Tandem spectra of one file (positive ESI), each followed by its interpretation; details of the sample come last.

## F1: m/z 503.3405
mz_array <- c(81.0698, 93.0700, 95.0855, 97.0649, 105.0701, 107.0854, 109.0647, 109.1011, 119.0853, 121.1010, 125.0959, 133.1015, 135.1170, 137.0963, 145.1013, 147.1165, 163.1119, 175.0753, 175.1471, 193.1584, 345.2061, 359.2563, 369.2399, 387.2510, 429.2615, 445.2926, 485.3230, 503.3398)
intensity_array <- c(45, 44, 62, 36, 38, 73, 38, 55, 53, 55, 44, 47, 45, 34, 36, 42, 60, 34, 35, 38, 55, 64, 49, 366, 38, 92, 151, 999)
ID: Fragments with one fitting formula: 163.1119 C11H15O+, 147.1165 C11H15+, 145.1013 C11H13+, 137.0963 C9H13O+, 135.1170 C10H15+, 133.1015 C10H13+, 119.0853 C9H11+, 109.1011 C8H13+, 109.0647 C7H9O+, 107.0854 C8H11+, 105.0701 C8H9+, 97.0649 C6H9O+, 95.0855 C7H11+, 93.0700 C7H9+, 81.0698 C6H9+. Eluted at 344 s.

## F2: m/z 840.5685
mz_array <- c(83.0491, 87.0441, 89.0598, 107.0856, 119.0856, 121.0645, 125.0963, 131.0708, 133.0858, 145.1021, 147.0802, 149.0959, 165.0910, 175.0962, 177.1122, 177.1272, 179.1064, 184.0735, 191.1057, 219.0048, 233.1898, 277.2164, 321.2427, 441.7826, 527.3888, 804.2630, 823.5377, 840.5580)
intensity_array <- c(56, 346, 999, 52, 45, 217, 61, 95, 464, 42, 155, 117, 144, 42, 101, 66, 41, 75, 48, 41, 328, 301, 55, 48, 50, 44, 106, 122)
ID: Ion C42H82NO15+, likely [M+NH4]+ of C42H78O15; structure open. Eluted at 357 s.
Peak assignments: 83.0491 C5H7O+ | 87.0441 C4H7O2+ | 89.0598 C4H9O2+ | 107.0856 C8H11+ | 119.0856 C9H11+ | 121.0645 C8H9O+ | 131.0708 C6H11O3+ | 133.0858 C6H13O3+ | 145.1021 C11H13+ | 147.0802 C10H11O+ | 149.0959 C10H13O+ | 165.0910 C10H13O2+ | 175.0962 C8H15O4+ | 177.1122 C8H17O4+ | 177.1272 C12H17O+ | 179.1064 C11H15O2+ | 191.1057 C12H15O2+ | 233.1898 C16H25O+ | 277.2164 C18H29O2+ | 321.2427 C20H33O3+ | 840.5580 C42H82NO15+ (precursor)
Ranked candidates for C42H78O15 [M+NH4]+: Triton X-100.14, CC(C)(C)CC(C)(C)c1ccc(OCCOCCOCCOCCOCCOCCOCCOCCOCCOCCOCCOCCOCCOCCO)cc1, p=30% | CCCCCCCCc1ccc(OCCOCCOCCOCCOCCOCCOCCOCCOCCOCCOCCOCCOCCOCCO)cc1, p=15% | other, p=55%

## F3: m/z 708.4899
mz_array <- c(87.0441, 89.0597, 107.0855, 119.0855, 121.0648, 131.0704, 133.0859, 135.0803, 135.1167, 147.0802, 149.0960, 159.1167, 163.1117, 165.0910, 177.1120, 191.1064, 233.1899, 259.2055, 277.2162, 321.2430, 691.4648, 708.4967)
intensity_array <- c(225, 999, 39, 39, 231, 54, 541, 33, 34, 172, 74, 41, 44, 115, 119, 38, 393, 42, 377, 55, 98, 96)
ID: Tentatively Octoxynol-11, CC(C)(C)CC(C)(C)c1ccc(OCCOCCOCCOCCOCCOCCOCCOCCOCCOCCOCCO)cc1 (C36H66O12, [M+NH4]+). Eluted at 359 s.
Peak assignments: 87.0441 C4H7O2+ | 89.0597 C4H9O2+ | 121.0648 C8H9O+ | 131.0704 C6H11O3+ | 133.0859 C6H13O3+ | 147.0802 C10H11O+ | 149.0960 C10H13O+ | 159.1167 C12H15+ | 163.1117 C11H15O+ | 165.0910 C10H13O2+ | 177.1120 C8H17O4+ | 233.1899 C16H25O+ | 259.2055 C18H27O+ | 277.2162 C18H29O2+ | 321.2430 C20H33O3+ | 691.4648 C36H67O12+ (NH3 lost) | 708.4967 C36H70NO12+ (precursor)
Ranked candidates for C36H66O12 [M+NH4]+: Octoxynol-11, CC(C)(C)CC(C)(C)c1ccc(OCCOCCOCCOCCOCCOCCOCCOCCOCCOCCOCCO)cc1, p=58% | CCCCCCCCc1ccc(OCCOCCOCCOCCOCCOCCOCCOCCOCCOCCOCCO)cc1, p=8% | other, p=34%

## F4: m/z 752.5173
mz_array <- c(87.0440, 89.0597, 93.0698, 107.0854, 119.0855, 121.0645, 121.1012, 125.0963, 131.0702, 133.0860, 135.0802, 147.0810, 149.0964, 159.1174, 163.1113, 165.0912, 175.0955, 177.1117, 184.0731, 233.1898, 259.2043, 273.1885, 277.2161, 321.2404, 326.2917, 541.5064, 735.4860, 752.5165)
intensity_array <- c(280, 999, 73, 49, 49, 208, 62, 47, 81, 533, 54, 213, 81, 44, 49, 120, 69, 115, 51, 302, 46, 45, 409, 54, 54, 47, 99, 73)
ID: Tentatively CC(C)(C)CC(C)(C)c1ccc(OCCOCCOCCOCCOCCOCCOCCOCCOCCOCCOCCOCCO)cc1 (C38H70O13, [M+NH4]+). Class: Benzene and substituted derivatives. Eluted at 359 s.
Peak assignments: 87.0440 C4H7O2+ | 89.0597 C4H9O2+ | 93.0698 C7H9+ | 107.0854 C8H11+ | 119.0855 C9H11+ | 121.0645 C8H9O+ | 131.0702 C6H11O3+ | 133.0860 C6H13O3+ | 147.0810 C10H11O+ | 149.0964 C10H13O+ | 159.1174 C12H15+ | 163.1113 C11H15O+ | 165.0912 C10H13O2+ | 175.0955 C8H15O4+ | 177.1117 C8H17O4+ | 233.1898 C16H25O+ | 277.2161 C18H29O2+ | 735.4860 C38H71O13+ (NH3 lost) | 752.5165 C38H74NO13+ (precursor)
Ranked candidates for C38H70O13 [M+NH4]+: CC(C)(C)CC(C)(C)c1ccc(OCCOCCOCCOCCOCCOCCOCCOCCOCCOCCOCCOCCO)cc1, p=58% | CCCCCCCCc1ccc(OCCOCCOCCOCCOCCOCCOCCOCCOCCOCCOCCOCCO)cc1, p=8% | other, p=34%

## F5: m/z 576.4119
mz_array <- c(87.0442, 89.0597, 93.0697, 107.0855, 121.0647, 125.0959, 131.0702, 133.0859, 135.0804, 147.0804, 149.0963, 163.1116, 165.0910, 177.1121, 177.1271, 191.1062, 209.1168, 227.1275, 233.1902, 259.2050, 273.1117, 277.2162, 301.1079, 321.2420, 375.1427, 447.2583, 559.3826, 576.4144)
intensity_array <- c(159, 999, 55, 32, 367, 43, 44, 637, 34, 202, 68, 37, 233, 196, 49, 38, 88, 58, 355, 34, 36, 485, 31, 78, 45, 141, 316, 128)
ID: Tentatively Anapoe-X-114, CC(C)(C)CC(C)(C)c1ccc(OCCOCCOCCOCCOCCOCCOCCOCCO)cc1 (C30H54O9, [M+NH4]+). Eluted at 361 s.
Peak assignments: 87.0442 C4H7O2+ | 89.0597 C4H9O2+ | 93.0697 C7H9+ | 121.0647 C8H9O+ | 131.0702 C6H11O3+ | 133.0859 C6H13O3+ | 147.0804 C10H11O+ | 149.0963 C10H13O+ | 165.0910 C10H13O2+ | 177.1121 C8H17O4+ | 177.1271 C12H17O+ | 209.1168 C12H17O3+ | 227.1275 C12H19O4+ | 233.1902 C16H25O+ | 277.2162 C18H29O2+ | 447.2583 C22H39O9+ (C8H19N lost) | 559.3826 C30H55O9+ (NH3 lost) | 576.4144 C30H58NO9+ (precursor)
Ranked candidates for C30H54O9 [M+NH4]+: Anapoe-X-114, CC(C)(C)CC(C)(C)c1ccc(OCCOCCOCCOCCOCCOCCOCCOCCO)cc1, p=52% | CCCCCCCCc1ccc(OCCOCCOCCOCCOCCOCCOCCOCCO)cc1, p=11% | other, p=37%

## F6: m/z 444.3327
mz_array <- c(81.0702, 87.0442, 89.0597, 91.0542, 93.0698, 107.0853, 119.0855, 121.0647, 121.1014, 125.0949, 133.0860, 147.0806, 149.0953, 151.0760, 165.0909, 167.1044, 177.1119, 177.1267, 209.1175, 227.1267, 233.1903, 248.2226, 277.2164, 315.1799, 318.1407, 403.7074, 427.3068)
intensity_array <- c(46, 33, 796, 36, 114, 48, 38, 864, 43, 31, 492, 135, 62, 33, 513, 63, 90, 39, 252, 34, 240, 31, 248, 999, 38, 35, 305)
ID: [M+NH4]+ of C24H42O6, probably CC(C)(C)CC(C)(C)c1ccc(OCCOCCOCCOCCOCCO)cc1. Class: Benzene and substituted derivatives. Eluted at 363 s.
Peak assignments: 81.0702 C6H9+ | 93.0698 C7H9+ | 107.0853 C8H11+ | 121.0647 C8H9O+ | 147.0806 C10H11O+ | 149.0953 C10H13O+ | 165.0909 C10H13O2+ | 209.1175 C12H17O3+ | 233.1903 C16H25O+ | 315.1799 C16H27O6+ (C8H19N lost) | 427.3068 C24H43O6+ (NH3 lost)
Ranked candidates for C24H42O6 [M+NH4]+: CC(C)(C)CC(C)(C)c1ccc(OCCOCCOCCOCCOCCO)cc1, p=76% | other, p=24%

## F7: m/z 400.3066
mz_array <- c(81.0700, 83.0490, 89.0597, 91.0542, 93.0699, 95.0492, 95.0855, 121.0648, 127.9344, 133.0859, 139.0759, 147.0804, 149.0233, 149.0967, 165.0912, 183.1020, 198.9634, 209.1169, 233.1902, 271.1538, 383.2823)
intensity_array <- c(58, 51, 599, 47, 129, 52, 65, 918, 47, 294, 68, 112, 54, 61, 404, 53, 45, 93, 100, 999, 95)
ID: [M+NH4]+ of C22H38O5, probably Triton X-45(n=4), CC(C)(C)CC(C)(C)c1ccc(OCCOCCOCCOCCO)cc1. Class: Benzene and substituted derivatives. Eluted at 363 s.
Peak assignments: 81.0700 C6H9+ | 83.0490 C5H7O+ | 91.0542 C7H7+ | 93.0699 C7H9+ | 95.0492 C6H7O+ | 95.0855 C7H11+ | 121.0648 C8H9O+ | 139.0759 C8H11O2+ | 147.0804 C10H11O+ | 149.0233 C8H5O3+ | 149.0967 C10H13O+ | 165.0912 C10H13O2+ | 183.1020 C10H15O3+ | 209.1169 C12H17O3+ (C10H25NO2 lost) | 271.1538 C14H23O5+ (C8H19N lost)
Ranked candidates for C22H38O5 [M+NH4]+: Triton X-45(n=4), CC(C)(C)CC(C)(C)c1ccc(OCCOCCOCCOCCO)cc1, p=77% | other, p=23%

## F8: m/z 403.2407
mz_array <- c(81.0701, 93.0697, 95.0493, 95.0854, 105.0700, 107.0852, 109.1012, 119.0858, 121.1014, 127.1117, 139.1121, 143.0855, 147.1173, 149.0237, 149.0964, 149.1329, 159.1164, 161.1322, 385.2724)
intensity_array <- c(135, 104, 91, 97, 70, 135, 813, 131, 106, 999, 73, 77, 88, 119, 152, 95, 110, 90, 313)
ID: Fragments with one fitting formula: 161.1322 C12H17+, 159.1164 C12H15+, 149.1329 C11H17+, 149.0964 C10H13O+, 147.1173 C11H15+, 143.0855 C11H11+, 139.1121 C9H15O+, 127.1117 C8H15O+, 119.0858 C9H11+, 109.1012 C8H13+, 107.0852 C8H11+, 105.0700 C8H9+, 95.0854 C7H11+, 95.0493 C6H7O+, 93.0697 C7H9+, 81.0701 C6H9+. Eluted at 364 s.

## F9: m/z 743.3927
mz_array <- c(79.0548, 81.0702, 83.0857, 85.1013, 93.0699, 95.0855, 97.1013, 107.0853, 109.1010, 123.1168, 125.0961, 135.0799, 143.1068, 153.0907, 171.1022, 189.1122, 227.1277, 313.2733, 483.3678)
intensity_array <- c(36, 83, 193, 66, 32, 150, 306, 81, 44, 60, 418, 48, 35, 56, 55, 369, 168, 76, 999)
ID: Formula candidates: C41H60O10P+ (98% of fragment height); C31H59N4O16+ (98% of fragment height). Fragments with one fitting formula: 171.1022 C9H15O3+, 123.1168 C9H15+, 107.0853 C8H11+, 97.1013 C7H13+, 95.0855 C7H11+, 85.1013 C6H13+, 83.0857 C6H11+, 81.0702 C6H9+. Eluted at 370 s.

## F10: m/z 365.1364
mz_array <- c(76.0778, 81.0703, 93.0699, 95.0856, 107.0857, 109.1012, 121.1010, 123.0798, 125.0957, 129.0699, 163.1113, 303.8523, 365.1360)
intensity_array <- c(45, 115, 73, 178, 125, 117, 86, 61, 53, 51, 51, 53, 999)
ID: Ion C20H22NaO5+, likely [M+Na]+ of C20H22O5; structure open. A better scan would help confirm this. Eluted at 372 s.
Peak assignments: 81.0703 C6H9+ | 93.0699 C7H9+ | 95.0856 C7H11+ | 107.0857 C8H11+ | 109.1012 C8H13+ | 123.0798 C8H11O+ | 129.0699 C10H9+ | 163.1113 C11H15O+ | 365.1360 C20H22NaO5+ (precursor)

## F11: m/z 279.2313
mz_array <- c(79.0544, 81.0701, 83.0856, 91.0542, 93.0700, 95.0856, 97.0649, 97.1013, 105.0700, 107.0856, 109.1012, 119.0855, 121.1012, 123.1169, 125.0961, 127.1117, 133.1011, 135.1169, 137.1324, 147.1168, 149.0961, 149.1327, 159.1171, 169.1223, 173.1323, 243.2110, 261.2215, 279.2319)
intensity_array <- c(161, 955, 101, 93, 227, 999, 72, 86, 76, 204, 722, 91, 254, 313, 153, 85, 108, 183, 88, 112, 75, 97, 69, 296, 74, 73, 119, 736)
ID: Likely the lipid FA 18:3 (C18H30O2, [M+H]+). Eluted at 379 s.
Peak assignments: 79.0544 C6H7+ | 81.0701 C6H9+ (C12H22O2 lost) | 83.0856 C6H11+ (C12H20O2 lost) | 91.0542 C7H7+ (C11H24O2 lost) | 93.0700 C7H9+ (C11H22O2 lost) | 95.0856 C7H11+ (C11H20O2 lost) | 97.0649 C6H9O+ (C12H22O lost) | 97.1013 C7H13+ (C11H18O2 lost) | 105.0700 C8H9+ (C10H22O2 lost) | 107.0856 C8H11+ (C10H20O2 lost) | 109.1012 C8H13+ (C10H18O2 lost) | 119.0855 C9H11+ (C9H20O2 lost) | 123.1169 C9H15+ (C9H16O2 lost) | 127.1117 C8H15O+ (C10H16O lost) | 133.1011 C10H13+ (C8H18O2 lost) | 135.1169 C10H15+ (C8H16O2 lost) | 137.1324 C10H17+ (C8H14O2 lost) | 147.1168 C11H15+ (C7H16O2 lost) | 149.0961 C10H13O+ (C8H18O lost) | 149.1327 C11H17+ (C7H14O2 lost) | 169.1223 C10H17O2+ (C8H14 lost) | 243.2110 C18H27+ (2 H2O lost) | 261.2215 C18H29O+ (H2O lost) | 279.2319 C18H31O2+ (precursor)

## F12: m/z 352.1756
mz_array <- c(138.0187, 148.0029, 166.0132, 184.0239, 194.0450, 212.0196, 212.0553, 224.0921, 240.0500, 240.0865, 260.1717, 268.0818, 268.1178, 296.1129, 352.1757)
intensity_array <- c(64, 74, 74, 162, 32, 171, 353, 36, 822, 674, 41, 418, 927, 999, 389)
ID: Ion formula probably C18H26NO6+. Eluted at 382 s.
Peak assignments: 138.0187 C6H4NO3+ | 166.0132 C7H4NO4+ (C11H22O2 lost) | 184.0239 C7H6NO5+ (C11H20O lost) | 212.0196 C8H6NO6+ (C10H20 lost) | 212.0553 C9H10NO5+ (C9H16O lost) | 240.0500 C10H10NO6+ (C8H16 lost) | 240.0865 C11H14NO5+ (C7H12O lost) | 268.0818 C12H14NO6+ (C6H12 lost) | 268.1178 C13H18NO5+ (C5H8O lost) | 296.1129 C14H18NO6+ (C4H8 lost) | 352.1757 C18H26NO6+ (precursor)

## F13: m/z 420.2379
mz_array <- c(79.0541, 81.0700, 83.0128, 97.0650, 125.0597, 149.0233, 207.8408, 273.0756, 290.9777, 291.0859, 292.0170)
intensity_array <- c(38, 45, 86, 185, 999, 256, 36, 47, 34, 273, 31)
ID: Ion C23H34NO6+, likely [M+NH4]+ of C23H30O6; structure open. Class: Benzene and substituted derivatives. Eluted at 395 s.
Peak assignments: 81.0700 C6H9+ | 83.0128 C4H3O2+ | 97.0650 C6H9O+ | 125.0597 C7H9O2+ | 149.0233 C8H5O3+ | 291.0859 C15H15O6+ (C8H19N lost)

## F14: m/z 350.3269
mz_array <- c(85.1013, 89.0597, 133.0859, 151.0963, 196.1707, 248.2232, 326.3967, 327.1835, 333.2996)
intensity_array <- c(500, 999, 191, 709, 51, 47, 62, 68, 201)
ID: [M+NH4]+ of C19H40O4; a weak lead is 2-[2-(2-tridecoxyethoxy)ethoxy]ethanol, CCCCCCCCCCCCCOCCOCCOCCO or something close to it. Class: Organooxygen compounds. Eluted at 398 s.
Peak assignments: 85.1013 C6H13+ | 151.0963 C6H15O4+ (C13H29N lost) | 333.2996 C19H41O4+ (NH3 lost)
Ranked candidates for C19H40O4 [M+NH4]+: 2-[2-(2-tridecoxyethoxy)ethoxy]ethanol, CCCCCCCCCCCCCOCCOCCOCCO, p=56% | other, p=44%

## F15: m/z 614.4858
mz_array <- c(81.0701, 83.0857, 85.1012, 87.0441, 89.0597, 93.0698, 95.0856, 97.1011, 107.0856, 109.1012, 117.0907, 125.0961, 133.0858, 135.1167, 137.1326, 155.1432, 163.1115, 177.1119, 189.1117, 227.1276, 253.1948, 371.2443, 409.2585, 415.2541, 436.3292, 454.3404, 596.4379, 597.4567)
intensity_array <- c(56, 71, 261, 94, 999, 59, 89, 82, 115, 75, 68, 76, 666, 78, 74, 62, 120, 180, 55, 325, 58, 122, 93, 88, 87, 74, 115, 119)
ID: Ion C31H68NO10+, likely [M+NH4]+ of C31H64O10; structure open. Class: Organooxygen compounds. A better scan would help confirm this. Eluted at 400 s.
Peak assignments: 81.0701 C6H9+ | 83.0857 C6H11+ | 85.1012 C6H13+ | 87.0441 C4H7O2+ | 89.0597 C4H9O2+ | 93.0698 C7H9+ | 95.0856 C7H11+ | 97.1011 C7H13+ | 107.0856 C8H11+ | 109.1012 C8H13+ | 117.0907 C6H13O2+ | 133.0858 C6H13O3+ | 135.1167 C10H15+ | 137.1326 C10H17+ | 155.1432 C10H19O+ | 163.1115 C11H15O+ | 177.1119 C8H17O4+ | 189.1117 C9H17O4+ | 227.1276 C12H19O4+ | 253.1948 C19H25+ | 415.2541 C18H39O10+ (C13H29N lost) | 597.4567 C31H65O10+ (NH3 lost)
Ranked candidates for C31H64O10 [M+NH4]+: CCCCCCCCCCCCCOCCOCCOCCOCCOCCOCCOCCOCCOCCO, p=30% | CC(C)CCCCCCCCCCOCCOCCOCCOCCOCCOCCOCCOCCOCCO, p=13% | other, p=57%

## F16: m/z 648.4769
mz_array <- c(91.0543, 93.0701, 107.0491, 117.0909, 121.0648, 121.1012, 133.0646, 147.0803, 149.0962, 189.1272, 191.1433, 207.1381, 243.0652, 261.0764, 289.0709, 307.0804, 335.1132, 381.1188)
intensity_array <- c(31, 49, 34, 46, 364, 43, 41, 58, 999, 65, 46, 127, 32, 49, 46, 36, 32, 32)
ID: Fragments with one fitting formula: 149.0962 C10H13O+, 121.0648 C8H9O+. Eluted at 405 s.

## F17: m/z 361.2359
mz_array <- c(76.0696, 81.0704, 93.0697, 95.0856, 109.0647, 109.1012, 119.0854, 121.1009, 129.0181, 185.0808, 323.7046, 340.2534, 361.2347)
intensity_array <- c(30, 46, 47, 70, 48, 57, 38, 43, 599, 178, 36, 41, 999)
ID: Ion C20H34NaO4+, likely [M+Na]+ of C20H34O4; structure open. A better scan would help confirm this. Eluted at 407 s.
Peak assignments: 81.0704 C6H9+ | 93.0697 C7H9+ | 95.0856 C7H11+ | 109.0647 C7H9O+ | 109.1012 C8H13+ | 119.0854 C9H11+ | 129.0181 C5H5O4+ | 185.0808 C9H13O4+ (C11H21Na lost) | 361.2347 C20H34NaO4+ (precursor)
Ranked candidates for C20H34O4 [M+Na]+: aphidicolin, CC1(CO)C(O)CCC2(C)C1CCC1CC3CC12CCC3(O)CO, p=39% | CC1CCC2C(C)(CO)C(O)CCC2(C)C12CCC1(CCOC1)O2, p=8% | Kirenol, CC1(C(O)CO)C=C2CCC3C(C)(CO)CC(O)CC3(C)C2CC1, p=6% | other, p=47%

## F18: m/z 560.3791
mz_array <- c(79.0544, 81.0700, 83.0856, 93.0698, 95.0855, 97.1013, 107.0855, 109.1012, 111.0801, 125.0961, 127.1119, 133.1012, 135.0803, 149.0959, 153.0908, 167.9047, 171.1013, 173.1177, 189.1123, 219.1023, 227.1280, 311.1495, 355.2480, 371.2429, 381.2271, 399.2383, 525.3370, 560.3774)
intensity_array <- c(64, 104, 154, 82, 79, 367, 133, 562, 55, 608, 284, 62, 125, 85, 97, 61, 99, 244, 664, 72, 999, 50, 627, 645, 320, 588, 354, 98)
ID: Ion formula probably C29H54NO9+. Eluted at 407 s.
Peak assignments: 79.0544 C6H7+ | 81.0700 C6H9+ | 83.0856 C6H11+ | 93.0698 C7H9+ | 95.0855 C7H11+ | 97.1013 C7H13+ | 107.0855 C8H11+ | 109.1012 C8H13+ | 111.0801 C7H11O+ | 127.1119 C8H15O+ | 133.1012 C10H13+ | 149.0959 C10H13O+ | 153.0908 C9H13O2+ | 171.1013 C9H15O3+ | 173.1177 C9H17O3+ | 189.1123 C9H17O4+ | 219.1023 C13H15O3+ | 227.1280 C12H19O4+ | 355.2480 C20H35O5+ | 371.2429 C20H35O6+ (C9H19NO3 lost) | 399.2383 C21H35O7+ (C8H19NO2 lost) | 560.3774 C29H54NO9+ (precursor)

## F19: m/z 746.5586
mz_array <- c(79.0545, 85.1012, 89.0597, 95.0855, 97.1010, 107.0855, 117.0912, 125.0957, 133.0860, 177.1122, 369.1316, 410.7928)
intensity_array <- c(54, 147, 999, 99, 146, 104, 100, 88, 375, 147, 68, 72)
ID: Ion C37H80NO13+, likely [M+NH4]+ of C37H76O13; structure open. Eluted at 409 s.
Peak assignments: 79.0545 C6H7+ | 85.1012 C6H13+ | 89.0597 C4H9O2+ | 95.0855 C7H11+ | 97.1010 C7H13+ | 107.0855 C8H11+ | 117.0912 C6H13O2+ | 133.0860 C6H13O3+ | 177.1122 C8H17O4+
Ranked candidates for C37H76O13 [M+NH4]+: CCCCCCCCCCCCCOCCOCCOCCOCCOCCOCCOCCOCCOCCOCCOCCOCCO, p=37% | CC(C)CCCCCCCCCCOCCOCCOCCOCCOCCOCCOCCOCCOCCOCCOCCOCCO, p=4% | other, p=59%

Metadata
Study organism: Homo sapiens
MS platform: Q Exactive
Sample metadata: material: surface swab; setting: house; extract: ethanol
Data set: Homechem LCMS data
Accession: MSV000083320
